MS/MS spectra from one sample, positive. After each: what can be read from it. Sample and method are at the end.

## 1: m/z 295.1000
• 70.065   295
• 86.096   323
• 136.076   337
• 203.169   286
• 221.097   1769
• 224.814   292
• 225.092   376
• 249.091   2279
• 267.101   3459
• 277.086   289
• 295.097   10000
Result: Low-mass fragments fit 86.096 C5H12N+, 70.065 C4H8N+. Formula: undetermined. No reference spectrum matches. Retention 201 s.

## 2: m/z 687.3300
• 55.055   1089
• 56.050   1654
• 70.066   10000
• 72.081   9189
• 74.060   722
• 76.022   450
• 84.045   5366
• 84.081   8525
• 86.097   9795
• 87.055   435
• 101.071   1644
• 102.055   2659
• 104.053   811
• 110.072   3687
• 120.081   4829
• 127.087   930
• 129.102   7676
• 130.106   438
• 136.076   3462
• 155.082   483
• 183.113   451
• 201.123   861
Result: Low-mass fragments fit 129.102 C6H13N2O+, 86.097 C5H12N+, 84.081 C5H10N+, 72.081 C4H10N+, 70.066 C4H8N+. Often a marker: 86.097 (leucine or isoleucine immonium), 84.081 (lysine or pipecolate immonium), 70.066 (proline immonium); isomers are possible. Candidate ion formulas, none certain: C27H51N4O16+ 0.33. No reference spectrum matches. Retention 217 s.

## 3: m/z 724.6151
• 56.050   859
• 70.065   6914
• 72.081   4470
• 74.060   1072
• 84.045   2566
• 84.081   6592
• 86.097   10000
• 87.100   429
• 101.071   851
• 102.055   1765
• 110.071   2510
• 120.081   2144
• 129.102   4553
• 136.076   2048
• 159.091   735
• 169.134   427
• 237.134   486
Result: Low-mass fragments fit 129.102 C6H13N2O+, 86.097 C5H12N+, 84.081 C5H10N+, 72.081 C4H10N+, 70.065 C4H8N+. Often a marker: 86.097 (leucine or isoleucine immonium), 84.081 (lysine or pipecolate immonium), 70.065 (proline immonium); isomers are possible. Formula: undetermined. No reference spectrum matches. Retention 221 s.

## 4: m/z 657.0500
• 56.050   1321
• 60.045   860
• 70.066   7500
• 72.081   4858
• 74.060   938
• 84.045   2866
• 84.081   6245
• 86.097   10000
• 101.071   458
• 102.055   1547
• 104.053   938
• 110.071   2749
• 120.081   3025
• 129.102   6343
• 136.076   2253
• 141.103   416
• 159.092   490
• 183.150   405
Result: Low-mass fragments fit 129.102 C6H13N2O+, 86.097 C5H12N+, 84.081 C5H10N+, 72.081 C4H10N+, 70.066 C4H8N+. Often a marker: 86.097 (leucine or isoleucine immonium), 84.081 (lysine or pipecolate immonium), 70.066 (proline immonium); isomers are possible. Formula: undetermined. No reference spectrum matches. Retention 224 s.

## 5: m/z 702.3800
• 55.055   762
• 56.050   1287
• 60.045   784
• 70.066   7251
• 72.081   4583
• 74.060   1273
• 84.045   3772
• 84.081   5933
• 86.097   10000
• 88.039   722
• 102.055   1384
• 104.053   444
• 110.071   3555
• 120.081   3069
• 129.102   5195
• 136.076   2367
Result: Low-mass fragments fit 129.102 C6H13N2O+, 86.097 C5H12N+, 84.081 C5H10N+, 72.081 C4H10N+, 70.066 C4H8N+. Often a marker: 86.097 (leucine or isoleucine immonium), 84.081 (lysine or pipecolate immonium), 70.066 (proline immonium); isomers are possible. Formula: undetermined. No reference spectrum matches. Retention 236 s.

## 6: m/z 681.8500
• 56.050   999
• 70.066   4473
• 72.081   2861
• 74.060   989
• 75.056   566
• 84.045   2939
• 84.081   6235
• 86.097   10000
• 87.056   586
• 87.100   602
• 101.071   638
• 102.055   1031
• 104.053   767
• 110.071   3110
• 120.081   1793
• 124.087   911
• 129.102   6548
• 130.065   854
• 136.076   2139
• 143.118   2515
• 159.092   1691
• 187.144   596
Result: Low-mass fragments fit 129.102 C6H13N2O+, 110.071 C5H8N3+, 86.097 C5H12N+, 84.081 C5H10N+, 70.066 C4H8N+. Often a marker: 110.071 (histidine immonium), 86.097 (leucine or isoleucine immonium), 84.081 (lysine or pipecolate immonium); isomers are possible. Formula: undetermined. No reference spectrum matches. Retention 257 s.

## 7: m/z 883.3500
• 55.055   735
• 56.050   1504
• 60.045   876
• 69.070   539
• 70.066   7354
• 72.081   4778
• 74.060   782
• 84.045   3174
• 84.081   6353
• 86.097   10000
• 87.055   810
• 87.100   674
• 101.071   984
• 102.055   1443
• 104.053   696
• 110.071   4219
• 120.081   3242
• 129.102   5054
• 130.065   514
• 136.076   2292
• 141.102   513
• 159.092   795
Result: Low-mass fragments fit 129.102 C6H13N2O+, 86.097 C5H12N+, 84.081 C5H10N+, 72.081 C4H10N+, 70.066 C4H8N+. Often a marker: 86.097 (leucine or isoleucine immonium), 84.081 (lysine or pipecolate immonium), 70.066 (proline immonium); isomers are possible. Formula: undetermined. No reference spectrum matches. Retention 274 s.

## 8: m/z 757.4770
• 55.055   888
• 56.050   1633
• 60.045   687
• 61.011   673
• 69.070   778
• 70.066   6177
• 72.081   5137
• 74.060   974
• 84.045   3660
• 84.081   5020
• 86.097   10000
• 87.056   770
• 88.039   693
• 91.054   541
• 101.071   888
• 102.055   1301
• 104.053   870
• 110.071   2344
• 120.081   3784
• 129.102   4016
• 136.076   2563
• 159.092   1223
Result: Low-mass fragments fit 129.102 C6H13N2O+, 86.097 C5H12N+, 84.081 C5H10N+, 72.081 C4H10N+, 70.066 C4H8N+. Often a marker: 86.097 (leucine or isoleucine immonium), 84.081 (lysine or pipecolate immonium), 70.066 (proline immonium); isomers are possible. Formula: undetermined. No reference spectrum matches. Retention 286 s.

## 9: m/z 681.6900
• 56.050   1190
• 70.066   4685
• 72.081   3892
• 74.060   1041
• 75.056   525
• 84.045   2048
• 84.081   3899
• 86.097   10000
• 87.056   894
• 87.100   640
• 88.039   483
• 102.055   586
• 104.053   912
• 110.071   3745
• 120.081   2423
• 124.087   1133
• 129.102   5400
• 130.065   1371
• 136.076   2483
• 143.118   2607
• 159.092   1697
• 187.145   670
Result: Low-mass fragments fit 129.102 C6H13N2O+, 86.097 C5H12N+, 84.081 C5H10N+, 72.081 C4H10N+, 70.066 C4H8N+. Often a marker: 86.097 (leucine or isoleucine immonium), 84.081 (lysine or pipecolate immonium), 70.066 (proline immonium); isomers are possible. Candidate ion formulas, none certain: C43H89N2O3+ 0.13. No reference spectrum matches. Retention 291 s.

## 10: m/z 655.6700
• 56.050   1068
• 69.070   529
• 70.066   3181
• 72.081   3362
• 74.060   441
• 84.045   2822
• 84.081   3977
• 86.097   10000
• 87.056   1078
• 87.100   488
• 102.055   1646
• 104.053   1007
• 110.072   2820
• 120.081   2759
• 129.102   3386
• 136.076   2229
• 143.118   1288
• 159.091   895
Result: Low-mass fragments fit 129.102 C6H13N2O+, 86.097 C5H12N+, 84.081 C5H10N+, 72.081 C4H10N+, 70.066 C4H8N+. Often a marker: 86.097 (leucine or isoleucine immonium), 84.081 (lysine or pipecolate immonium), 70.066 (proline immonium); isomers are possible. Candidate ion formulas, none certain: C41H87N2O3+ 0.34. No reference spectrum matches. Retention 303 s.

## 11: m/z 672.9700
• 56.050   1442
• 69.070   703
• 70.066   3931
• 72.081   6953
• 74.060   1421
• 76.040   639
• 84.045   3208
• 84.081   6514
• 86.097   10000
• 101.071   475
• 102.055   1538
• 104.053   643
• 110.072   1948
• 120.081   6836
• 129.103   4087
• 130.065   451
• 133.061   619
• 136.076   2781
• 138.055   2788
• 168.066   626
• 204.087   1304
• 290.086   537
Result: Low-mass fragments fit 129.103 C6H13N2O+, 120.081 C8H10N+, 86.097 C5H12N+, 84.081 C5H10N+, 72.081 C4H10N+. Often a marker: 120.081 (phenylalanine immonium), 86.097 (leucine or isoleucine immonium), 84.081 (lysine or pipecolate immonium); isomers are possible. Formula: undetermined. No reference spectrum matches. Retention 318 s.

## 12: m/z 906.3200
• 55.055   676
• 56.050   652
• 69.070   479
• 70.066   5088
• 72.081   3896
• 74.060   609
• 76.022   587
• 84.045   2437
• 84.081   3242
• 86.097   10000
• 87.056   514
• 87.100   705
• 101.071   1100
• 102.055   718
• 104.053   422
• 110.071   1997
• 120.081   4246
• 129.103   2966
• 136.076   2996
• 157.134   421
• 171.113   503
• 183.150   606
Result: Low-mass fragments fit 120.081 C8H10N+, 86.097 C5H12N+, 84.081 C5H10N+, 72.081 C4H10N+, 70.066 C4H8N+. Often a marker: 120.081 (phenylalanine immonium), 86.097 (leucine or isoleucine immonium), 84.081 (lysine or pipecolate immonium); isomers are possible. Formula: undetermined. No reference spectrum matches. Retention 321 s.

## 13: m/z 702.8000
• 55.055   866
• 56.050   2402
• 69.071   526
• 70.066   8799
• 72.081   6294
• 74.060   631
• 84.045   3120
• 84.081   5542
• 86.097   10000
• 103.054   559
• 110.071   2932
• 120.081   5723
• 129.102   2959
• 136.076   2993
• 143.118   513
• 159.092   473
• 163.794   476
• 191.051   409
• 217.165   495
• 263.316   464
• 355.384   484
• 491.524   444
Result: Low-mass fragments fit 120.081 C8H10N+, 86.097 C5H12N+, 84.081 C5H10N+, 72.081 C4H10N+, 70.066 C4H8N+. Often a marker: 120.081 (phenylalanine immonium), 86.097 (leucine or isoleucine immonium), 84.081 (lysine or pipecolate immonium); isomers are possible. Formula: undetermined. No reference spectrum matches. Retention 323 s.

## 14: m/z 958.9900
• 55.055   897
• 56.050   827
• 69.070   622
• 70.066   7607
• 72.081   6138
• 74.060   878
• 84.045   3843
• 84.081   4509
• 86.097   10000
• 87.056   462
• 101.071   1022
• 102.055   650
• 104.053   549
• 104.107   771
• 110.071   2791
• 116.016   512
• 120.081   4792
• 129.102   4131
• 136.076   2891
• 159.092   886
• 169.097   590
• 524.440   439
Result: Low-mass fragments fit 120.081 C8H10N+, 86.097 C5H12N+, 84.081 C5H10N+, 72.081 C4H10N+, 70.066 C4H8N+. Often a marker: 120.081 (phenylalanine immonium), 86.097 (leucine or isoleucine immonium), 84.081 (lysine or pipecolate immonium); isomers are possible. Formula: undetermined. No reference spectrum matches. Retention 346 s.

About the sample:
Species: Mus musculus
MS platform: Q Exactive
Run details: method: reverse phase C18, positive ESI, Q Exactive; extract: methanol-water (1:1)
Dataset: ABX 3D Mouse Plates 1-16
Tags: 3DMouse
Repository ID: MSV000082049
